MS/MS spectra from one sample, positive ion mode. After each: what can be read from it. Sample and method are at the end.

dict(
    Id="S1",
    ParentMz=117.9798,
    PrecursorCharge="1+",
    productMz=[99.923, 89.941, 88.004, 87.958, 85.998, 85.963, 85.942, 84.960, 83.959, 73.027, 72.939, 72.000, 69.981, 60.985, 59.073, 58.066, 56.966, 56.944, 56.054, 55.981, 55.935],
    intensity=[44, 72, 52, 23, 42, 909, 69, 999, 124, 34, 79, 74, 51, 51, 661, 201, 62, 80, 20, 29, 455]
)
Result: Reads as inorganic or metal-containing ion. Confidence 0.80. RT = 1102 s

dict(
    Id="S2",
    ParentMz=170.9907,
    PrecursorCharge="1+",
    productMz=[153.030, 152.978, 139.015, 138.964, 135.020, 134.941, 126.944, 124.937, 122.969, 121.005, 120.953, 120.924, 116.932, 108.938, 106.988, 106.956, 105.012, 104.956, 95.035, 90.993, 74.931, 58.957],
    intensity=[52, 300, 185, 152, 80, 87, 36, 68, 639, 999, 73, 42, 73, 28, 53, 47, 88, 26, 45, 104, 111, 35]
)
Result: Reads as inorganic or metal-containing ion. Confidence 0.80. RT = 1104 s

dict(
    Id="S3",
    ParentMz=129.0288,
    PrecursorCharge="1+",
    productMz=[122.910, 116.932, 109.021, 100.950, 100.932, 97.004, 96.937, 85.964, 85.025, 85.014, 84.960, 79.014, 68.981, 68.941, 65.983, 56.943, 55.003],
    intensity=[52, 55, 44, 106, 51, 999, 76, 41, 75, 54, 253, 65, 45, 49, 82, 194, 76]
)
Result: Reads as inorganic or metal-containing ion. A better scan would help confirm this. Confidence 0.78. RT = 1105 s

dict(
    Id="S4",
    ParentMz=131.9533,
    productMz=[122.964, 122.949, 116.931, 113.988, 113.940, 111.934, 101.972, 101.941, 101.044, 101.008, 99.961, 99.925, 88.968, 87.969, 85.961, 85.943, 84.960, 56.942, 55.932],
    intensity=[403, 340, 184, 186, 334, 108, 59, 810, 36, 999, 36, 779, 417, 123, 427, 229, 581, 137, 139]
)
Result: Reads as inorganic or metal-containing ion. Confidence 0.80. RT = 1108 s

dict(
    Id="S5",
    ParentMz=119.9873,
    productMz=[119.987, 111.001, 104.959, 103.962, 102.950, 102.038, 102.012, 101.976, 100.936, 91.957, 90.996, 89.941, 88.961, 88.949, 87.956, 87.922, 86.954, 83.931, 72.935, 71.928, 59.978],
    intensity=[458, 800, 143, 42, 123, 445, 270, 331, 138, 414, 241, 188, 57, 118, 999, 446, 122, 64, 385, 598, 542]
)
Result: Reads as inorganic or metal-containing ion. A better scan would help confirm this. Confidence 0.77. RT = 1109 s

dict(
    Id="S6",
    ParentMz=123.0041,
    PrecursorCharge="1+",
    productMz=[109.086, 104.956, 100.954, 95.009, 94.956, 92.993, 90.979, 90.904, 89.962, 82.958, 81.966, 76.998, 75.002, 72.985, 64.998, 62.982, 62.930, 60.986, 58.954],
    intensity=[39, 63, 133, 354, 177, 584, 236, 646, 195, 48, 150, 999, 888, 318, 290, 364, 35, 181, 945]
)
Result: Losses from the precursor: CO to 95.009, CH2O to 92.993, CH2O2 to 76.998, C2H4O2 to 62.982. RT = 1111 s

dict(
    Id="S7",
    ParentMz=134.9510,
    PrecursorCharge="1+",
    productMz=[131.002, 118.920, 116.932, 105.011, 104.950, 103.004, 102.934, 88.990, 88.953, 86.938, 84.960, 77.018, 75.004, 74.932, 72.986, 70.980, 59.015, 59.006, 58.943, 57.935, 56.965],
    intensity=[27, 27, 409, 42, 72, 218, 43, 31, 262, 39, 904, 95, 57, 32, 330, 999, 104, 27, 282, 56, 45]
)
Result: Reads as inorganic or metal-containing ion. Confidence 0.80. RT = 1112 s

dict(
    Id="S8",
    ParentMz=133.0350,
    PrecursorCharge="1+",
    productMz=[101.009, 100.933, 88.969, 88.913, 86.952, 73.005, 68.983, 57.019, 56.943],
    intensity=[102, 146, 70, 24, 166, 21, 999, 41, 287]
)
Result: Reads as magnesium adduct ion (MgC3H9O4+). Confidence 0.74. RT = 1113 s

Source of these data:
Instrument: 6545 Q-TOF LC/MS
Study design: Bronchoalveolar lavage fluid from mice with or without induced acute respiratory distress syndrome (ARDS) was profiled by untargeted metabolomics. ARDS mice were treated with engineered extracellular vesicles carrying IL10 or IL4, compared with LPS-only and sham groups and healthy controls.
Run type: pooled QC
Dataset: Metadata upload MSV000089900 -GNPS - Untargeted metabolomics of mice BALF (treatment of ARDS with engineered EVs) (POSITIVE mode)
